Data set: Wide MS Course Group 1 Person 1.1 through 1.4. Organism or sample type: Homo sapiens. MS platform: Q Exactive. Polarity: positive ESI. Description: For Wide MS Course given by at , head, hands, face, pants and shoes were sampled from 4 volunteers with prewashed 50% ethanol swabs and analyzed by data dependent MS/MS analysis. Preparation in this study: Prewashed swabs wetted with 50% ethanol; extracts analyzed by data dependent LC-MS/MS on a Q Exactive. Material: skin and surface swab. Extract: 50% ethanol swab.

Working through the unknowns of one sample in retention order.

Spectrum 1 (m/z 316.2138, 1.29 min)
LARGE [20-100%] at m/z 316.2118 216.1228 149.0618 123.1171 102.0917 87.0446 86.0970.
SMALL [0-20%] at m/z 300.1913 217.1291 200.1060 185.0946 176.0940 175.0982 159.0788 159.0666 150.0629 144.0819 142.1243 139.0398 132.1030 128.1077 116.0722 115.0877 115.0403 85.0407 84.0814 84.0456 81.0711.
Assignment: Low-mass fragments fit 123.1171 C9H15+, 102.0917 C5H12NO+, 87.0446 C4H7O2+, 86.0970 C5H12N+, 84.0814 C5H10N+. Commonly read as 86.0970 (leucine or isoleucine immonium), 84.0814 (lysine or pipecolate immonium), though other structures fit. Formula: undetermined. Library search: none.

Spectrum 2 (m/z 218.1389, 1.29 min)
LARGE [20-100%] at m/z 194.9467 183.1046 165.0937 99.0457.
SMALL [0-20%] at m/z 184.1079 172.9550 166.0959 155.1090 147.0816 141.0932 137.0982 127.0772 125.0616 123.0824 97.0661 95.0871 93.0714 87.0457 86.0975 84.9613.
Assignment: Tentative composition C10H20NO4+. This ion alone may not settle the call.

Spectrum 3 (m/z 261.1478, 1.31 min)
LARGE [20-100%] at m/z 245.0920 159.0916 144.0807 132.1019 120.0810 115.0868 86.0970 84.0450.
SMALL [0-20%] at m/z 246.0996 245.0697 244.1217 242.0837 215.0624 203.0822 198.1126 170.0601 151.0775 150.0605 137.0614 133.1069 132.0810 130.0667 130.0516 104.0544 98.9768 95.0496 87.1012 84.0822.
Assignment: Precursor loses NH3 to 244.1217. Low-mass fragments fit 115.0868 C5H11N2O+, 95.0496 C6H7O+, 86.0970 C5H12N+, 84.0450 C4H6NO+. Commonly read as 86.0970 (leucine or isoleucine immonium), 84.0450 (glutamate or glutamine fragment), though other structures fit. Formula: undetermined. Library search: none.

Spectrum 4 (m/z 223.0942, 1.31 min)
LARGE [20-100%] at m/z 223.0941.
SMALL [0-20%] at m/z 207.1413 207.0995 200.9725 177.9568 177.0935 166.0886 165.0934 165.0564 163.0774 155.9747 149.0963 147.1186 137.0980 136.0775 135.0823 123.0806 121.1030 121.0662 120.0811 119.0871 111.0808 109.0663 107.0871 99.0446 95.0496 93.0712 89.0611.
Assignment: Low-mass fragments fit 123.0806 C8H11O+, 120.0811 C8H10N+, 111.0808 C7H11O+, 99.0446 C5H7O2+, 95.0496 C6H7O+. Commonly read as 120.0811 (phenylalanine immonium), though other structures fit. Formula: undetermined. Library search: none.

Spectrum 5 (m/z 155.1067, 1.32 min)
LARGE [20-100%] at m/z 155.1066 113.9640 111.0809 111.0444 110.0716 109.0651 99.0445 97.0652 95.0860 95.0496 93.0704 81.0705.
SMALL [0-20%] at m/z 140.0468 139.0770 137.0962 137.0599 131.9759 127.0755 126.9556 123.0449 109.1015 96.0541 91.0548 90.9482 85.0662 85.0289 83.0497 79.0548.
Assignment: Ion C9H15O2+, likely [M+H]+ of C9H14O2; structure open.
Peaks:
79.0548 C6H7+ loss of C3H8O2
81.0705 C6H9+ loss of C3H6O2
83.0497 C5H7O+ loss of C4H8O
85.0289 C4H5O2+ loss of C5H10
91.0548 C7H7+ loss of C2H8O2
93.0704 C7H9+ loss of C2H6O2
95.0496 C6H7O+ loss of C3H8O
95.0860 C7H11+ loss of C2H4O2
97.0652 C6H9O+ loss of C3H6O
99.0445 C5H7O2+ loss of C4H8
109.0651 C7H9O+ loss of C2H6O
109.1015 C8H13+ loss of CH2O2
111.0444 C6H7O2+ loss of C3H8
111.0809 C7H11O+ loss of C2H4O
127.0755 C7H11O2+ loss of C2H4
137.0962 C9H13O+ loss of H2O
155.1066 C9H15O2+ precursor

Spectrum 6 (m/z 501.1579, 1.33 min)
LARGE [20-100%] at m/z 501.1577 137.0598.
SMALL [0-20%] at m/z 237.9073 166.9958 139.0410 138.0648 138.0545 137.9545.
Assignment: Tentatively Kelampayoside A, COc1cc(OC2OC(COC3OCC(O)(CO)C3O)C(O)C(O)C2O)cc(OC)c1OC or a related isomer (C20H30O13, [M+Na]+).
Peaks:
137.0598 C8H9O2+
166.9958 C5H4NaO5+
501.1577 C20H30NaO13+ precursor
Structure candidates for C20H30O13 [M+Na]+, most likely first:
0.10 Kelampayoside A, COc1cc(OC2OC(COC3OCC(O)(CO)C3O)C(O)C(O)C2O)cc(OC)c1OC
0.05 COc1cc(OC2OC(COC3OCC(O)C(O)C3O)C(O)C(O)C2O)cc(OC)c1OC
0.85 not listed

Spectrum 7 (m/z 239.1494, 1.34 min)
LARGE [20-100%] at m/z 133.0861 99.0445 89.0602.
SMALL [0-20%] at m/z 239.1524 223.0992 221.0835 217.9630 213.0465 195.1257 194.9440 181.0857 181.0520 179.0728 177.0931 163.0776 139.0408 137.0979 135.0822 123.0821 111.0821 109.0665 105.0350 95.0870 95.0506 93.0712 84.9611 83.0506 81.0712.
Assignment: Tentative composition C10H23O6+.

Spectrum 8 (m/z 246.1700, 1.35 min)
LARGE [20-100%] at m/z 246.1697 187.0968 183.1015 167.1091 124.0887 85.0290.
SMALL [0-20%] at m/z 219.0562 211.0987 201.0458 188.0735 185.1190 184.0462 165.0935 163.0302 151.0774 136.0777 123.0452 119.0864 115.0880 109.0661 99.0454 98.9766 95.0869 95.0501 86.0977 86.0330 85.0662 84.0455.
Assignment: Tentative composition C12H24NO4+.
Peaks:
85.0290 C4H5O2+ loss of C8H19NO2
95.0501 C6H7O+ loss of C6H17NO3
119.0864 C9H11+ loss of C3H13NO4
183.1015 C10H15O3+ loss of C2H9NO
187.0968 C9H15O4+ loss of C3H9N
246.1697 C12H24NO4+ precursor
